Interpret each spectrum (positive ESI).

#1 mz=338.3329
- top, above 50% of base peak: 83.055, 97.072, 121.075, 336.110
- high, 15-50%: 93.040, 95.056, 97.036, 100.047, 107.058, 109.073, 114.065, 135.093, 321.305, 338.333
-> Mass differences fit NH3 to 321.305. No formula scored well. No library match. tR 6.8 min.

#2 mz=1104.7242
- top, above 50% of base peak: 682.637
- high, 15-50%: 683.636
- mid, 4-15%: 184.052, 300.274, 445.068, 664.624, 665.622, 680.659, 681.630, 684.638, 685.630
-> [M+H]+ of C54H106NO19P; a weak lead is MIPC-D (C24), CCCCCCCCCCCCCCCCCCCCCC(O)C(O)C(=O)NC(COP(=O)(O)OC1C(O)C(O)C(O)C(O)C1OC1OC(CO)C(O)C(O)C1O)C(O)C(O)CCCCCCCCCCCCCC or something close to it. tR 6.2 min.
Peaks: 664.624 C42H82NO4+; 681.630 C43H86O3P+
Candidates for C54H106NO19P [M+H]+, with the chance of each: MIPC-D (C24), CCCCCCCCCCCCCCCCCCCCCC(O)C(O)C(=O)NC(COP(=O)(O)OC1C(O)C(O)C(O)C(O)C1OC1OC(CO)C(O)C(O)C1O)C(O)C(O)CCCCCCCCCCCCCC: 0.16; other: 0.84

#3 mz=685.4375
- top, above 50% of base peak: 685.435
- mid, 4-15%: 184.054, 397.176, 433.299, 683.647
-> Ion formula probably C42H63NaO4P+. This ion alone may not settle the call. tR 6.8 min.

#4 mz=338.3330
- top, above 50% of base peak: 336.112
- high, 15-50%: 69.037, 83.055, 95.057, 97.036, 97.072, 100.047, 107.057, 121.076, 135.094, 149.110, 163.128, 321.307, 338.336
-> Mass differences fit NH3 to 321.307. Small ions: 121.076 C7H9N2+. No formula scored well. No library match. tR 6.8 min.

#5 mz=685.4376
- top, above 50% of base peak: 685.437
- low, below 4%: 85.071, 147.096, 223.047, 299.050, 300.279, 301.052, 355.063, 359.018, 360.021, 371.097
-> Ion formula probably C42H63NaO4P+. This ion alone may not settle the call. tR 7.0 min.

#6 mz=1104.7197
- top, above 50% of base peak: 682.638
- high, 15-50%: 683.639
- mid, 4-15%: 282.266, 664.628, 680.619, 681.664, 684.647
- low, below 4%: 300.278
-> [M+H]+ of C54H106NO19P; a weak lead is MIPC-D (C24), CCCCCCCCCCCCCCCCCCCCCC(O)C(O)C(=O)NC(COP(=O)(O)OC1C(O)C(O)C(O)C(O)C1OC1OC(CO)C(O)C(O)C1O)C(O)C(O)CCCCCCCCCCCCCC or something close to it. tR 6.1 min.
Peaks: 680.619 C42H82NO5+
Candidates for C54H106NO19P [M+H]+, with the chance of each: MIPC-D (C24), CCCCCCCCCCCCCCCCCCCCCC(O)C(O)C(=O)NC(COP(=O)(O)OC1C(O)C(O)C(O)C(O)C1OC1OC(CO)C(O)C(O)C1O)C(O)C(O)CCCCCCCCCCCCCC: 0.16; other: 0.84

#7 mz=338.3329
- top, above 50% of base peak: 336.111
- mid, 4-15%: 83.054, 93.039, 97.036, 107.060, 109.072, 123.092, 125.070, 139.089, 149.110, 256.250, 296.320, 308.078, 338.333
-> Small ions: 123.092 C7H11N2+, 107.060 C6H7N2+. No formula scored well. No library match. tR 6.9 min.

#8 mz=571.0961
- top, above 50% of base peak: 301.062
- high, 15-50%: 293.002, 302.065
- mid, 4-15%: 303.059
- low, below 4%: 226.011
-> No formula scored well. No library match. tR 2.6 min.

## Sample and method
Mass spectrometer: impact HD
Study design: Extracts of Trachymyrmex septentrionalis fungus gardens were collected on sampling trips in New Jersey (2017) and North Carolina (2019) and profiled by LC-MS/MS. The design is observational, comparing sampling region and garden chamber, with blanks, QC and standards included.
Run details: run type: blank
Project: Trachymyrmex septentrionalis fungus gardens - NJ2017-NC2019
Accession: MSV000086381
